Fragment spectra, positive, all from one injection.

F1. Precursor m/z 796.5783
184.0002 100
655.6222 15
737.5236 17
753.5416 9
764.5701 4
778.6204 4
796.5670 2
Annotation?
C45H83NO8P+; most likely C45H82NO8P as [M+H]+. No structure assigned. Class: Glycerophospholipids. This scan alone may not settle the call. Confidence 0.79. RT = 51.7 min.
Fragment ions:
- 184.0002: C3H7NO6P+
- 753.5416: C43H78O8P+ loss of C2H5N

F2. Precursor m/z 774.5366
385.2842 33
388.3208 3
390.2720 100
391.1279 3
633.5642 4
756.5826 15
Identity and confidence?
The ion is C45H77NO7P+. This scan alone may not settle the call. RT = 51.8 min

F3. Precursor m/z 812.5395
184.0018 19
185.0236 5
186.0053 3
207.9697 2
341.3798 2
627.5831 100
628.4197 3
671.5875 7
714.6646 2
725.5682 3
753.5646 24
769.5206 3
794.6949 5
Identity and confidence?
C44H79NO10P+; most likely C44H78NO10P as [M+H]+. No structure assigned. Class: Glycerophospholipids. This scan alone may not settle the call. Confidence 0.89. RT = 51.9 min

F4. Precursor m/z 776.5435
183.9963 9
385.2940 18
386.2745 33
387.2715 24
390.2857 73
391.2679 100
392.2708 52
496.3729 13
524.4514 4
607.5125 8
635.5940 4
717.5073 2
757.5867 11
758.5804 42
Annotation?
Ion formula probably C45H77NO7P+. The selected precursor is its M+2 isotope peak. RT = 51.9 min

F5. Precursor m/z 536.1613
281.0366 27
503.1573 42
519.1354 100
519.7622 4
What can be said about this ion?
Reads as siloxane background ion. This scan alone may not settle the call. Confidence 0.93. RT = 52.0 min

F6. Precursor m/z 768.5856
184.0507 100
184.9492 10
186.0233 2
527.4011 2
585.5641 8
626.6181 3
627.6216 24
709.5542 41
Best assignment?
Likely the lipid PC 36:2 (C44H84NO8P, [M+H-H2O]+). Confidence 0.73. RT = 52.1 min

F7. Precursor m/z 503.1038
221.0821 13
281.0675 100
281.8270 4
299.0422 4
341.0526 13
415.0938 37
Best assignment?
Reads as siloxane background ion. This scan alone may not settle the call. Confidence 0.93. RT = 52.1 min

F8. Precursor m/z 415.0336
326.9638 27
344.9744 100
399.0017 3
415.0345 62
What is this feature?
Reads as inorganic or metal-containing ion. Confidence 0.80. RT = 52.1 min

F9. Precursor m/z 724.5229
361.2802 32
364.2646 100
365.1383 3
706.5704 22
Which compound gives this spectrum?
Ion formula probably C41H75NO7P+. RT = 52.4 min

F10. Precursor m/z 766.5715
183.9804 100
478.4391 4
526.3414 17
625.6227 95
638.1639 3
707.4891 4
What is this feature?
Ion formula probably C44H81NO7P+. This scan alone may not settle the call. RT = 52.5 min

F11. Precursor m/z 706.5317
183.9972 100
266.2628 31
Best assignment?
Ion formula probably C38H77NO8P+. This scan alone may not settle the call. Some main peaks are unassigned, so the spectrum may be mixed. RT = 52.7 min

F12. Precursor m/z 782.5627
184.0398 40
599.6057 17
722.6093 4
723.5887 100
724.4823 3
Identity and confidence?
Ion formula probably C44H81NO8P+. This scan alone may not settle the call. Some main peaks are unassigned, so the spectrum may be mixed. RT = 53.0 min

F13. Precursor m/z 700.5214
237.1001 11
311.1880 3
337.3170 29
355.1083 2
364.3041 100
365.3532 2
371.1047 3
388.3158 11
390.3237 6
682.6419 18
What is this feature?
The ion is C39H75NO7P+. This scan alone may not settle the call. RT = 53.1 min

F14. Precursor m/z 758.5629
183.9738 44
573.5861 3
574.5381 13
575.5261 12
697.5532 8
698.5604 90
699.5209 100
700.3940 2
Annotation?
Ion formula probably C42H81NO8P+. This ion alone may not settle the call. RT = 53.2 min

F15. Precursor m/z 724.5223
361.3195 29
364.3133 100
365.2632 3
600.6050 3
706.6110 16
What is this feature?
The ion is C41H75NO7P+. This scan alone may not settle the call. RT = 53.4 min

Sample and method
Organism or sample type: Mus musculus
MS platform: LTQ Orbitrap Velos Pro
Time: 7 days
Method: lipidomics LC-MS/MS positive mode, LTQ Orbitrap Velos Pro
Material: lung
Study: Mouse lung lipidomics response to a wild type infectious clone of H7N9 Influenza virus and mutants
